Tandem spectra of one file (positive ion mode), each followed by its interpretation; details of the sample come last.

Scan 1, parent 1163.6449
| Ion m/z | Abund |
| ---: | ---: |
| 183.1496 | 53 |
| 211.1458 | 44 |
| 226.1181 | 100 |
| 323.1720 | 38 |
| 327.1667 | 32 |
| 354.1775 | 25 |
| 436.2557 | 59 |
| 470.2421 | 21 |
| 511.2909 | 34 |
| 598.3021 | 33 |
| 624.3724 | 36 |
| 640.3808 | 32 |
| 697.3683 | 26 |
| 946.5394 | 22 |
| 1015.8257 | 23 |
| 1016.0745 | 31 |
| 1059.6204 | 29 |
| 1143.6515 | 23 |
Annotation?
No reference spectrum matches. Formula: undetermined. tR 5.1 min.

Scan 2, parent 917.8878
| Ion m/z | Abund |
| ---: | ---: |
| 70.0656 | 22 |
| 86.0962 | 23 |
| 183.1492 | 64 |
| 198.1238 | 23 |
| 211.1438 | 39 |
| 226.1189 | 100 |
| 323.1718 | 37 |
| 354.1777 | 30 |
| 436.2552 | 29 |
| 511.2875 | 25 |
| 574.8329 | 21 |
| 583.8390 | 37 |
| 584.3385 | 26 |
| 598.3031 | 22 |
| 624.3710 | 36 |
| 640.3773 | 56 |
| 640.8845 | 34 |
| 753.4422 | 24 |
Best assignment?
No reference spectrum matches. Formula: undetermined. Low-mass fragments fit 86.0962 C5H12N+, 70.0656 C4H8N+. tR 5.1 min.

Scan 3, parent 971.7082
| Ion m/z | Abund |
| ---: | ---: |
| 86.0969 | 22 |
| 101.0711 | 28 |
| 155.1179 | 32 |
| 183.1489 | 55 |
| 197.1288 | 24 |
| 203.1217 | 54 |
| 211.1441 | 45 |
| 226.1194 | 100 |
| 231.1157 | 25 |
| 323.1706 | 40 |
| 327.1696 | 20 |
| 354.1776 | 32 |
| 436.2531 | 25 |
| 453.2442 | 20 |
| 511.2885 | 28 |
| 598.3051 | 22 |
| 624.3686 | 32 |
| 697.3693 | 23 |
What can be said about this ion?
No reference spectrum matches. Formula: undetermined. Low-mass fragments fit 155.1179 C8H15N2O+, 101.0711 C4H9N2O+, 86.0969 C5H12N+. tR 5.1 min.

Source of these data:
Organism or sample type: Homo sapiens
Instrument: maXis
Study design: Human breast milk from mothers of late preterm infants was profiled by untargeted metabolomics.
Preparation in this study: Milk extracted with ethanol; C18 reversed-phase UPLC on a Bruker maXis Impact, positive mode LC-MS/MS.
Extract: ethanol
Method: C18 RP-UPLC, positive mode, Bruker maXis Impact
Clinical group: healthy
Material: breast milk
